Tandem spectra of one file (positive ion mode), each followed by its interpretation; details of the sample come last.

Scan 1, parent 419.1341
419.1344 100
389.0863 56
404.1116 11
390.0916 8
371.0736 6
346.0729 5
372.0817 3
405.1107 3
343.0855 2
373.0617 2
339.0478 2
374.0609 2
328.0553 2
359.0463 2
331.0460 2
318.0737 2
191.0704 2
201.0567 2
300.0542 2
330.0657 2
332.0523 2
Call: C21H23O9+; most likely C21H22O9 as [M+H]+. No structure assigned. Likely class: Flavonoids. A better scan would help confirm this. (p = 0.83). It comes off at 4.8 min.
Peak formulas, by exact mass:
389.0863: C19H17O9+ loss of C2H6
419.1344: precursor
Possible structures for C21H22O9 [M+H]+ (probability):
0.06 Natsudaidain, COc1ccc(-c2oc3c(OC)c(OC)c(OC)c(OC)c3c(=O)c2O)cc1OC
0.04 8-Hydroxy-3,5,7,3',4',5'-hexamethoxyflavone, COc1cc(-c2oc3c(O)c(OC)cc(OC)c3c(=O)c2OC)cc(OC)c1OC
0.03 Gardenin A, COc1cc(-c2cc(=O)c3c(O)c(OC)c(OC)c(OC)c3o2)cc(OC)c1OC
0.87 not listed

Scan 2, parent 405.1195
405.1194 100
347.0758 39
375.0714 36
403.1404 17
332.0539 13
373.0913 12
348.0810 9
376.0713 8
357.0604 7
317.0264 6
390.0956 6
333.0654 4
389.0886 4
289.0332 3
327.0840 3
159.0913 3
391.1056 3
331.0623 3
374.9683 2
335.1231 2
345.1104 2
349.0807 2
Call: Best ion formula, uncertain: C20H21O9+. A better scan would help confirm this. (p = 0.75). It comes off at 4.7 min.
Peak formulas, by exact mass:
289.0332: C14H9O7+ loss of C6H12O2
347.0758: C17H15O8+ loss of C3H6O
357.0604: C18H13O8+ loss of C2H8O
373.0913: C19H17O8+ loss of CH4O
375.0714: C18H15O9+ loss of C2H6
390.0956: C19H18O9+•
405.1194: precursor
Possible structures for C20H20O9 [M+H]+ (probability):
0.09 COc1ccc(-c2oc3c(OC)c(OC)c(O)c(O)c3c(=O)c2OC)cc1OC
0.04 COc1cc(-c2oc3c(OC)c(OC)c(O)c(OC)c3c(=O)c2OC)ccc1O
0.04 5,4'-Dihydroxy-3,6,7,8,3'-pentamethoxyflavone, COc1cc(-c2oc3c(OC)c(OC)c(OC)c(O)c3c(=O)c2OC)ccc1O
0.83 not listed

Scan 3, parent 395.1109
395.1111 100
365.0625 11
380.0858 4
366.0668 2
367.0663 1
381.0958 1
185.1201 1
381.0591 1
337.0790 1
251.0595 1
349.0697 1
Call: [M+Na]+ of C20H20O7; probably Tangeritin, COc1ccc(-c2cc(=O)c3c(OC)c(OC)c(OC)c(OC)c3o2)cc1 or a near isomer. Likely class: Flavonoids. (p = 0.76). It comes off at 4.9 min.
Peak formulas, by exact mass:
365.0625: C18H14NaO7+ loss of C2H6
380.0858: C19H17NaO7+•
395.1111: precursor
Possible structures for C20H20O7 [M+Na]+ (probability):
0.34 Tangeritin, COc1ccc(-c2cc(=O)c3c(OC)c(OC)c(OC)c(OC)c3o2)cc1
0.05 5,6,7,8-tetramethoxy-2-(2-methoxyphenyl)chromen-4-one, COc1ccccc1-c1cc(=O)c2c(OC)c(OC)c(OC)c(OC)c2o1
0.04 Sinensetin, COc1ccc(-c2cc(=O)c3c(OC)c(OC)c(OC)cc3o2)cc1OC
0.57 not listed

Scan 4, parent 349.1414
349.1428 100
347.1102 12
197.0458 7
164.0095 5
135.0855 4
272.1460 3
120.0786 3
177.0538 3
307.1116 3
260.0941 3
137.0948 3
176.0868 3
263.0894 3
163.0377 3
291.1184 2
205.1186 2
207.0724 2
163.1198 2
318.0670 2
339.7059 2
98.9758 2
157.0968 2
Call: Best ion formula, uncertain: C20H22NaO4+. This ion alone may not settle the call. It comes off at 4.8 min.

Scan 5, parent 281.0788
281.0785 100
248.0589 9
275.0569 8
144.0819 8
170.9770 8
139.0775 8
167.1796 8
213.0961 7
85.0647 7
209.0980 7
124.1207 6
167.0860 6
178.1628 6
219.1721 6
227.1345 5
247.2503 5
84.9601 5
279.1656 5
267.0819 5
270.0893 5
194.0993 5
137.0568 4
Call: Best ion formula, uncertain: C15H14NaO4+. This ion alone may not settle the call. It comes off at 4.7 min.

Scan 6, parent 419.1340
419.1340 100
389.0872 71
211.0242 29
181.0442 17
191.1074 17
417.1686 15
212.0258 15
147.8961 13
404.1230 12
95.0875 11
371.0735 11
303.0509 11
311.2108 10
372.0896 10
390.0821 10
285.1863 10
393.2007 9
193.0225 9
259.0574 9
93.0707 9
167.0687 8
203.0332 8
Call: C21H23O9+; most likely C21H22O9 as [M+H]+. No structure assigned. It comes off at 4.7 min.

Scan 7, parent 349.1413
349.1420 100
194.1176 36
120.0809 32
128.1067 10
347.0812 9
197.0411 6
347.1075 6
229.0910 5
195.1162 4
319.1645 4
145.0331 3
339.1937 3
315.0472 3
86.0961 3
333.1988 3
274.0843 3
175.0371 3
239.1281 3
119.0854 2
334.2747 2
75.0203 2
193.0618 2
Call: Fragments with one fitting formula: 128.1067 C7H14NO+, 120.0809 C8H10N+, 119.0854 C9H11+, 86.0961 C5H12N+. Often a marker: 120.0809 (phenylalanine immonium); isomers are possible. Formula: undetermined. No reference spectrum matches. It comes off at 4.7 min.

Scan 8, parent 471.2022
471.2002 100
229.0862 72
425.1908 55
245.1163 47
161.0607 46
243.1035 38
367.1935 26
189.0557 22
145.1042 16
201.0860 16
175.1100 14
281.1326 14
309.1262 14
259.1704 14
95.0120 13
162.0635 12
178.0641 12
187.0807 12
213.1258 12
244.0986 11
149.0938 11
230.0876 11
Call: Ion formula C26H31O8+; adduct and structure open. A better scan would help confirm this. It comes off at 4.8 min.

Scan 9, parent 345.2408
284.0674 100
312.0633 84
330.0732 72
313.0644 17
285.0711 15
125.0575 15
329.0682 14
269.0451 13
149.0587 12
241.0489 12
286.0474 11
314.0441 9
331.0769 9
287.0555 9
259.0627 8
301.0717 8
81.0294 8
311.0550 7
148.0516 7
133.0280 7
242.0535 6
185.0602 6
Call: Ion formula C20H34NaO3+; adduct and structure open. A better scan would help confirm this. It comes off at 4.9 min.

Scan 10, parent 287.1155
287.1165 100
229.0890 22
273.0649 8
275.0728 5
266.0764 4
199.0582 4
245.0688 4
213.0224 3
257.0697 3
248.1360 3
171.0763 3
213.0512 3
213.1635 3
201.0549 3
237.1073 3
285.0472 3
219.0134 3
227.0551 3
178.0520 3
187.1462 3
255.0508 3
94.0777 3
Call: Ion formula C17H16N2NaO+; adduct and structure open. This ion alone may not settle the call. It comes off at 4.7 min.

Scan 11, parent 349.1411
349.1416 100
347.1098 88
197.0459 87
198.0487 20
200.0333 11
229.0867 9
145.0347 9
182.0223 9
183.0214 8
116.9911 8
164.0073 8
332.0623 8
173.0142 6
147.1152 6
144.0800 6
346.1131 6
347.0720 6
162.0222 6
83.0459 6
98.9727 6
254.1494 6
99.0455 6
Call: Best ion formula, uncertain: C20H22NaO4+. This ion alone may not settle the call. Some main peaks are unassigned, so the spectrum may be mixed. It comes off at 4.7 min.

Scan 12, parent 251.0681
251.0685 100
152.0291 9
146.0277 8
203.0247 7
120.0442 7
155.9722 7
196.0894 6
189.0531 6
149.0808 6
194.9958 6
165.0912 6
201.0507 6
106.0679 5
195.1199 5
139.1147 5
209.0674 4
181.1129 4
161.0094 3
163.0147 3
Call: Ion formula C14H12NaO3+; adduct and structure open. This ion alone may not settle the call. It comes off at 4.8 min.

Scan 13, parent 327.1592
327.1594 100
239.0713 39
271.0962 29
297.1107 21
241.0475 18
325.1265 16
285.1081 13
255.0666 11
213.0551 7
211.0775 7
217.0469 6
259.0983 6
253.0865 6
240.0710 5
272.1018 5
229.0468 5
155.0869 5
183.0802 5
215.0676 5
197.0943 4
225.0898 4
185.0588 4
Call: Best ion formula, uncertain: C20H23O4+. A better scan would help confirm this. It comes off at 4.8 min.

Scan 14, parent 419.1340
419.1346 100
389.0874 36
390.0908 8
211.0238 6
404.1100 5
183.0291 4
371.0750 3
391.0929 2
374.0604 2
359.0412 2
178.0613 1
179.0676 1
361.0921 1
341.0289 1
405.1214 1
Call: [M+H]+ of C21H22O9; a weak lead is 7-Hydroxy-3,3',4',5,6,8-hexamethoxyflavone, COc1ccc(-c2oc3c(OC)c(O)c(OC)c(OC)c3c(=O)c2OC)cc1OC or something close to it. Likely class: Flavonoids. (p = 0.52). It comes off at 4.7 min.
Peak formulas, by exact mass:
183.0291: C8H7O5+
211.0238: C9H7O6+
371.0750: C19H15O8+ loss of C2H8O
389.0874: C19H17O9+ loss of C2H6
404.1100: C20H20O9+•
419.1346: precursor
Possible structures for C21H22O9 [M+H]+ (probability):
0.30 COc1ccc(-c2oc3c(OC)c(OC)c(OC)c(O)c3c(=O)c2OC)cc1OC
0.07 Natsudaidain, COc1ccc(-c2oc3c(OC)c(OC)c(OC)c(OC)c3c(=O)c2O)cc1OC
0.05 7-Hydroxy-3,3',4',5,6,8-hexamethoxyflavone, COc1ccc(-c2oc3c(OC)c(O)c(OC)c(OC)c3c(=O)c2OC)cc1OC
0.03 Gardenin A, COc1cc(-c2cc(=O)c3c(O)c(OC)c(OC)c(OC)c3o2)cc(OC)c1OC
0.55 not listed

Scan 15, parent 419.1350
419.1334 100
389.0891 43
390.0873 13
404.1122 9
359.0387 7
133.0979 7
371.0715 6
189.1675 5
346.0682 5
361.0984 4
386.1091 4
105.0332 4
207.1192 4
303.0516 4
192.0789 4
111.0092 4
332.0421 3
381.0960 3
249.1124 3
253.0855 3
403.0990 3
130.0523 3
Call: Best ion formula, uncertain: C21H23O9+. It comes off at 4.8 min.

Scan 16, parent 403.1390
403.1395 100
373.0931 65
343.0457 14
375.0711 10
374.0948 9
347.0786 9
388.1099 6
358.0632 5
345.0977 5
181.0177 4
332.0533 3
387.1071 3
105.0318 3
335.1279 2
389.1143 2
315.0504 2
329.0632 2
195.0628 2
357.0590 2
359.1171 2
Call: C21H23O8+; most likely C21H22O8 as [M+H]+. No structure assigned. It comes off at 4.7 min.

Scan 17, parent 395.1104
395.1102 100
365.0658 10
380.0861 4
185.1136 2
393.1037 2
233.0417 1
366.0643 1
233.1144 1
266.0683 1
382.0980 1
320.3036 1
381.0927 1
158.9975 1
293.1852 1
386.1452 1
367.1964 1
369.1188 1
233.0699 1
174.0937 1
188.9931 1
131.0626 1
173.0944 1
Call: C20H20NaO7+; most likely C20H20O7 as [M+Na]+. No structure assigned. It comes off at 4.9 min.

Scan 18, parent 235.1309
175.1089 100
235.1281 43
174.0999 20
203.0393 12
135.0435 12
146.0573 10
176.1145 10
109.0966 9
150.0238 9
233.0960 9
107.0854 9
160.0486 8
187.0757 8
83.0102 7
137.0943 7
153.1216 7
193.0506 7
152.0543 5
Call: Best ion formula, uncertain: C12H20NaO3+. (p = 0.73). It comes off at 4.7 min.
Peak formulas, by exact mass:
83.0102: C2H4NaO2+ loss of C10H16O
107.0854: C8H11+ loss of C4H9NaO3
137.0943: C7H14NaO+ loss of C5H6O2
175.1089: C10H16NaO+ loss of C2H4O2
235.1281: precursor

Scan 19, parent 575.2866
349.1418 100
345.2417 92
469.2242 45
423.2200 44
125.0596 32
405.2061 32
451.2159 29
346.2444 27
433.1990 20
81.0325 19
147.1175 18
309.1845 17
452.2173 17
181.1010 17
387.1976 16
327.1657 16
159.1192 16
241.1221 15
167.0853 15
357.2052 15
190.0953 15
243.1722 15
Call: Fragments with one fitting formula: 125.0596 C7H9O2+. Formula: undetermined. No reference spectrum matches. It comes off at 4.8 min.

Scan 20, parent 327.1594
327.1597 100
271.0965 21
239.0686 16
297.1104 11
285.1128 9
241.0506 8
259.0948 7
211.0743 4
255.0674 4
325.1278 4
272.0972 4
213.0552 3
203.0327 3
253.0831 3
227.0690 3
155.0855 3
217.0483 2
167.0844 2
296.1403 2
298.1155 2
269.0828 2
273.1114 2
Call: Best ion formula, uncertain: C20H23O4+. A better scan would help confirm this. It comes off at 4.8 min.

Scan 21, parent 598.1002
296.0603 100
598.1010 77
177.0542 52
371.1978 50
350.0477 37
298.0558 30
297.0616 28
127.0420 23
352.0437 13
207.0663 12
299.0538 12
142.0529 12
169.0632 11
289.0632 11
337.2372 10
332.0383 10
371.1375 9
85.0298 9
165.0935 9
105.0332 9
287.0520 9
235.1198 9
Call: Formula: undetermined. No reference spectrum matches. It comes off at 4.7 min.

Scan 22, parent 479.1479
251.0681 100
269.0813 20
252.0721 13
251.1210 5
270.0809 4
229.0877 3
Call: Best ion formula, uncertain: C28H24NaO6+. A better scan would help confirm this. (p = 0.86). It comes off at 4.7 min.
Peak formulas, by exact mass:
251.0681: C14H12NaO3+
269.0813: C16H13O4+

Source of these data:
Sample origin: Citrus sinensis
Mass spectrometer: maXis 4G
Preparation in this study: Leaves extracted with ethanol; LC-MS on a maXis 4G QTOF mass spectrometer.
Method: maXis 4G LC-MS
Material: leaf
Extract: ethanol
Project: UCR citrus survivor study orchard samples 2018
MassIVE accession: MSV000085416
